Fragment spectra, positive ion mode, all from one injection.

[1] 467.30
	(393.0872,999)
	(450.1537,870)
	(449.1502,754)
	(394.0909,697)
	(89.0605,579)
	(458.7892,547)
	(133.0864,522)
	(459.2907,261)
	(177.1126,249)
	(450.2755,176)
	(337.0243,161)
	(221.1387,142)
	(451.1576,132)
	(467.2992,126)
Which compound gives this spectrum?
Low-mass fragments fit 133.0864 C6H13O3+, 89.0605 C4H9O2+. Often a marker: 133.0864 (polyethylene glycol unit), 89.0605 (polyethylene glycol unit); isomers are possible. Retention time: 116 s.

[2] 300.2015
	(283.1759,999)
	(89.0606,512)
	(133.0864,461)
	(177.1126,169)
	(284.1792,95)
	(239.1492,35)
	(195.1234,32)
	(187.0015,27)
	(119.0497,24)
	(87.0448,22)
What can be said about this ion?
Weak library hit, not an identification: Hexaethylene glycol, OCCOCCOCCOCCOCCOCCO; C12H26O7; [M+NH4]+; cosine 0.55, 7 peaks. Low-mass fragments fit 89.0606 C4H9O2+. Often a marker: 89.0606 (polyethylene glycol unit); isomers are possible. Retention time: 111 s.

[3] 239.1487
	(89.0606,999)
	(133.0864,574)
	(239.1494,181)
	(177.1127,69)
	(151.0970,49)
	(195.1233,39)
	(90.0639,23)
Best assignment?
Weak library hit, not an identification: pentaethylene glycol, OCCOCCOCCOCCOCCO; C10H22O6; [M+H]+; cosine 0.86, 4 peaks. Low-mass fragments fit 133.0864 C6H13O3+, 89.0606 C4H9O2+. Often a marker: 133.0864 (polyethylene glycol unit), 89.0606 (polyethylene glycol unit); isomers are possible. Retention time: 92 s.

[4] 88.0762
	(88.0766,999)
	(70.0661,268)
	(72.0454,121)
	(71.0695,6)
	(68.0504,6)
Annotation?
Low-mass fragments fit 72.0454 C3H6NO+, 70.0661 C4H8N+. Often a marker: 70.0661 (proline immonium); isomers are possible. Retention time: 119 s.

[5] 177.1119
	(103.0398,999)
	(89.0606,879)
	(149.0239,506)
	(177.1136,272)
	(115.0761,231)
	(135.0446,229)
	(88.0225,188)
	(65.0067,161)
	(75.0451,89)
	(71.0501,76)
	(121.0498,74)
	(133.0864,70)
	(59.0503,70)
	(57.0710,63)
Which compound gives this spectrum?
Possibly a dimer of the ion at 89.0606. Low-mass fragments fit 133.0864 C6H13O3+, 115.0761 C6H11O2+, 103.0398 C4H7O3+, 89.0606 C4H9O2+, 75.0451 C3H7O2+, 71.0501 C4H7O+. Often a marker: 89.0606 (polyethylene glycol unit); isomers are possible. Retention time: 102 s.

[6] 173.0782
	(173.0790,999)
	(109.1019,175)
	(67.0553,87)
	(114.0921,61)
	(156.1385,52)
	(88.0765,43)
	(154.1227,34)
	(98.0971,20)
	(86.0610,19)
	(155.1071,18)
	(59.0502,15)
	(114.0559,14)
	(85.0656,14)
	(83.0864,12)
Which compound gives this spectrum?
Low-mass fragments fit 59.0502 C3H7O+. Retention time: 122 s.

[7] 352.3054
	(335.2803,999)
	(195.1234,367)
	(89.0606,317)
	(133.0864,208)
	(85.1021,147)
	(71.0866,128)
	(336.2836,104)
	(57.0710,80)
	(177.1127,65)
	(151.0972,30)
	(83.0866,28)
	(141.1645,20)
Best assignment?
Low-mass fragments fit 133.0864 C6H13O3+, 89.0606 C4H9O2+, 85.1021 C6H13+, 71.0866 C5H11+. Often a marker: 133.0864 (polyethylene glycol unit), 89.0606 (polyethylene glycol unit); isomers are possible. Retention time: 94 s.

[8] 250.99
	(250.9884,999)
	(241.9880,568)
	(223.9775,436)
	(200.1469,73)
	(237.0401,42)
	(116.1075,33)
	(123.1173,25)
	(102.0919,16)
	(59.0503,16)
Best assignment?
Likely inorganic or metal-containing ion. A better scan would help confirm this. Retention time: 121 s.

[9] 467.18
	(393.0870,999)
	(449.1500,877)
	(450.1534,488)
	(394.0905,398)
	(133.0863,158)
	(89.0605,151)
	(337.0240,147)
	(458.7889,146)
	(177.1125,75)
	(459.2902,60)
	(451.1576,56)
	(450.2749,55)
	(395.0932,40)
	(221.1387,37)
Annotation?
Low-mass fragments fit 89.0605 C4H9O2+. Often a marker: 89.0605 (polyethylene glycol unit); isomers are possible. Retention time: 112 s.

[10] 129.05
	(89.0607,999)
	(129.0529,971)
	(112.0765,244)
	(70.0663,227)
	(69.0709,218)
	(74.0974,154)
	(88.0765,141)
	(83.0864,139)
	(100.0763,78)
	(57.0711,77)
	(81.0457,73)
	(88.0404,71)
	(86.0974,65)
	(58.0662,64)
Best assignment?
Low-mass fragments fit 81.0457 C4H5N2+, 69.0709 C5H9+. Retention time: 108 s.

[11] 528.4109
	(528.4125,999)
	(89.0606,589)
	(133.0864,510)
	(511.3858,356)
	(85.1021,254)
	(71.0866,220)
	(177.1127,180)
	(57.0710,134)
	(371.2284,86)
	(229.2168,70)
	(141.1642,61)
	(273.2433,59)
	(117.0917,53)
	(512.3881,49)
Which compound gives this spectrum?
Low-mass fragments fit 141.1642 C10H21+, 133.0864 C6H13O3+, 117.0917 C6H13O2+, 89.0606 C4H9O2+, 85.1021 C6H13+, 71.0866 C5H11+. Often a marker: 133.0864 (polyethylene glycol unit), 89.0606 (polyethylene glycol unit); isomers are possible. Retention time: 93 s.

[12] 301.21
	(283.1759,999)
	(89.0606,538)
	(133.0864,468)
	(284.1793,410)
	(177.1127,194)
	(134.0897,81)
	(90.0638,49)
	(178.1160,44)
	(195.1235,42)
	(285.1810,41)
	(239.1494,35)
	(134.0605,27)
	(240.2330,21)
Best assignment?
Low-mass fragments fit 133.0864 C6H13O3+, 89.0606 C4H9O2+. Often a marker: 133.0864 (polyethylene glycol unit), 89.0606 (polyethylene glycol unit); isomers are possible. Retention time: 97 s.

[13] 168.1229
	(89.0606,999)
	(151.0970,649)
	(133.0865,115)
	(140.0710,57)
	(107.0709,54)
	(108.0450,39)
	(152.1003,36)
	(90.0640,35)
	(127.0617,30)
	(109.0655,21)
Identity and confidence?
Low-mass fragments fit 107.0709 C4H11O3+. Retention time: 96 s.

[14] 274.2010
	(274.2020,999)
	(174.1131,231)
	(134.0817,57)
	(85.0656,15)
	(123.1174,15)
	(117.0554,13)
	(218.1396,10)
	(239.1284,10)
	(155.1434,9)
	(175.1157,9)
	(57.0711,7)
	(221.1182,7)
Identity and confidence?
Low-mass fragments fit 134.0817 C5H12NO3+, 123.1174 C9H15+, 117.0554 C5H9O3+, 85.0656 C5H9O+. Retention time: 119 s.

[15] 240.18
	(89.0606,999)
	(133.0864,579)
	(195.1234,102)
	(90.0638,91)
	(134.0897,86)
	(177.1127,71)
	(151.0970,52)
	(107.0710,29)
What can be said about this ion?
Unknown. Retention time: 99 s.

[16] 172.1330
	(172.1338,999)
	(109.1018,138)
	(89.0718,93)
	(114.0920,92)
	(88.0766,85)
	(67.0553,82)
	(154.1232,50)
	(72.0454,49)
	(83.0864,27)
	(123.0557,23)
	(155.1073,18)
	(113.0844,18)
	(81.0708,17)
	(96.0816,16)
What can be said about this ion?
Low-mass fragments fit 155.1073 C9H15O2+, 154.1232 C9H16NO+, 114.0920 C6H12NO+, 109.1018 C8H13+, 96.0816 C6H10N+, 88.0766 C4H10NO+, 83.0864 C6H11+, 81.0708 C6H9+, 72.0454 C3H6NO+, 67.0553 C5H7+. Retention time: 121 s.

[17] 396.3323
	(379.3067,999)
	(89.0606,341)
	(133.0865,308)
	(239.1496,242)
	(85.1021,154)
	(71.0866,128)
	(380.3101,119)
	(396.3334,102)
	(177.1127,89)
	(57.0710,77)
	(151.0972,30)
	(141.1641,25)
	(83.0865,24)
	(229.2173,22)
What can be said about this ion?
Low-mass fragments fit 133.0865 C6H13O3+, 89.0606 C4H9O2+, 85.1021 C6H13+, 71.0866 C5H11+. Often a marker: 133.0865 (polyethylene glycol unit), 89.0606 (polyethylene glycol unit); isomers are possible. Retention time: 103 s.

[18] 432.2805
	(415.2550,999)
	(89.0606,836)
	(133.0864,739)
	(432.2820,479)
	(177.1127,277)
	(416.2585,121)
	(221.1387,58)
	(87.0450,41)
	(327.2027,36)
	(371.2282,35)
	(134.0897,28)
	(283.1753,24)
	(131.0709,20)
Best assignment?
Low-mass fragments fit 133.0864 C6H13O3+, 89.0606 C4H9O2+. Often a marker: 133.0864 (polyethylene glycol unit), 89.0606 (polyethylene glycol unit); isomers are possible. Retention time: 108 s.

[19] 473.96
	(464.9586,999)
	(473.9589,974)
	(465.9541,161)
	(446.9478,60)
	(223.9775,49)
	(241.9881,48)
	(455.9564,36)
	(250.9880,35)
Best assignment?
Likely inorganic or metal-containing ion. Retention time: 118 s.

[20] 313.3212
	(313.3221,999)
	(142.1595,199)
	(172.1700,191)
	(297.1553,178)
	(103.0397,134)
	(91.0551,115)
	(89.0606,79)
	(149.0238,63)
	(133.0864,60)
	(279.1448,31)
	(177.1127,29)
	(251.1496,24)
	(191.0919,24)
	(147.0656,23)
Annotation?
Low-mass fragments fit 142.1595 C9H20N+, 103.0397 C4H7O3+, 91.0551 C7H7+, 89.0606 C4H9O2+. Often a marker: 91.0551 (benzyl or tropylium), 89.0606 (polyethylene glycol unit); isomers are possible. Retention time: 103 s.

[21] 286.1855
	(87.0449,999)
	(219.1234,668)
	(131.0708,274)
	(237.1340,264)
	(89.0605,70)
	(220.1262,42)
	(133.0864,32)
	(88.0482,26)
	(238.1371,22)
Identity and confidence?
Low-mass fragments fit 89.0605 C4H9O2+, 87.0449 C4H7O2+. Retention time: 91 s.

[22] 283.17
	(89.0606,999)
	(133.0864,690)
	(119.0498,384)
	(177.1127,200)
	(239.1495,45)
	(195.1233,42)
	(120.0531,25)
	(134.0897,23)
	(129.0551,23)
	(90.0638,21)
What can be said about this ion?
Low-mass fragments fit 133.0864 C6H13O3+, 89.0606 C4H9O2+. Often a marker: 133.0864 (polyethylene glycol unit), 89.0606 (polyethylene glycol unit); isomers are possible. Retention time: 91 s.

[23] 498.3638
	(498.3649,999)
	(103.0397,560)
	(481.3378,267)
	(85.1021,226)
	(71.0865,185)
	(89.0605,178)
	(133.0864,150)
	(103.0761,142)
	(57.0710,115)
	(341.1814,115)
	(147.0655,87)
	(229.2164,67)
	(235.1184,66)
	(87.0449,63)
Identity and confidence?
Low-mass fragments fit 133.0864 C6H13O3+, 103.0761 C5H11O2+, 103.0397 C4H7O3+, 89.0605 C4H9O2+, 87.0449 C4H7O2+, 85.1021 C6H13+, 71.0865 C5H11+. Often a marker: 133.0864 (polyethylene glycol unit), 89.0605 (polyethylene glycol unit); isomers are possible. Retention time: 115 s.

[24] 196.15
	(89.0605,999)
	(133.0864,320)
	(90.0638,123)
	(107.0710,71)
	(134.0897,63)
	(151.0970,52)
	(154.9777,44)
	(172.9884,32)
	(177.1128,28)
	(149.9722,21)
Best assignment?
Unknown. Retention time: 107 s.

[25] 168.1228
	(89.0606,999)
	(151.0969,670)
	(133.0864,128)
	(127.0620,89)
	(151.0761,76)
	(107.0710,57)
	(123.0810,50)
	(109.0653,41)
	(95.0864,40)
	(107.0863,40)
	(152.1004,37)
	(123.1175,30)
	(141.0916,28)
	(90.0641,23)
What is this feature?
Low-mass fragments fit 107.0710 C4H11O3+. Retention time: 117 s.

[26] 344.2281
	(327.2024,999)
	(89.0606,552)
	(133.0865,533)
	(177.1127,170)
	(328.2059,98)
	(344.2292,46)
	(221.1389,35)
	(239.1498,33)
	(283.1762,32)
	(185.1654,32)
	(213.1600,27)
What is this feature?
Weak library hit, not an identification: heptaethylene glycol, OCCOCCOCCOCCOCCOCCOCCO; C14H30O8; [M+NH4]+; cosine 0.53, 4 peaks. Low-mass fragments fit 133.0865 C6H13O3+, 89.0606 C4H9O2+. Often a marker: 133.0865 (polyethylene glycol unit), 89.0606 (polyethylene glycol unit); isomers are possible. Retention time: 110 s.

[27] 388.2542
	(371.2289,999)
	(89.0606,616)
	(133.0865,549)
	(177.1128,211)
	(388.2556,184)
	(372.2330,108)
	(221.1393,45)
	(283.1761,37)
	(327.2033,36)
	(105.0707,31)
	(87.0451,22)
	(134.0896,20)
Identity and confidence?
Low-mass fragments fit 133.0865 C6H13O3+, 89.0606 C4H9O2+. Often a marker: 133.0865 (polyethylene glycol unit), 89.0606 (polyethylene glycol unit); isomers are possible. Retention time: 109 s.

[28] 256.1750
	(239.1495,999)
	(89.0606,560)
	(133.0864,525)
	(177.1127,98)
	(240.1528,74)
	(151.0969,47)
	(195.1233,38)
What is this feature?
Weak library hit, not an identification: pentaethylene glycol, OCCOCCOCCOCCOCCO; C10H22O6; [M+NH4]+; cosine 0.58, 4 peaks. Retention time: 92 s.

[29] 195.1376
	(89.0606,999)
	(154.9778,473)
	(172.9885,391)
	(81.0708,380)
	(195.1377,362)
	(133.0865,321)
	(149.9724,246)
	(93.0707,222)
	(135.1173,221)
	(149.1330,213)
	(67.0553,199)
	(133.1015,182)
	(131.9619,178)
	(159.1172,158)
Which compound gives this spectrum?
Low-mass fragments fit 149.1330 C11H17+, 135.1173 C10H15+, 133.1015 C10H13+, 93.0707 C7H9+, 89.0606 C4H9O2+, 81.0708 C6H9+, 67.0553 C5H7+. Often a marker: 89.0606 (polyethylene glycol unit); isomers are possible. Retention time: 124 s.

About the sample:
Species: Avena barbata
Acquired on: Q Exactive
Preparation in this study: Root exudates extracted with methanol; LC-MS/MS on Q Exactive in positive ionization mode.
Sample: method: positive mode, MS/MS, Q Exactive; material: root exudate; setting: hydroponic culture; time: 3 weeks; extract: methanol
Dataset: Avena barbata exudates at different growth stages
Tags: Plant exudates, LCMS, Avena
Repository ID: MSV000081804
